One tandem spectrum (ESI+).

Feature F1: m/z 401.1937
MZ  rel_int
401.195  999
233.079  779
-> Ion C21H30NaO6+, likely [M+Na]+ of C21H30O6; structure open. Estimated probability 0.88. RT = 8.5 min.
Fragment ions: 233.079: C11H14NaO4+; 401.195: precursor
Chance of each structure for C21H30O6 [M+Na]+: C=C(C)C(CCC(C)=CCOc1cc(O)cc(O)c1C(=O)C(C)CC)OO: 39%; other: 61%

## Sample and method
MS platform: Q Exactive
Run type: blank
Project: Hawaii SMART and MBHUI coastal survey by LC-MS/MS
Tags: DOM, Hawaii, Non-targeted LC-MS/MS
MassIVE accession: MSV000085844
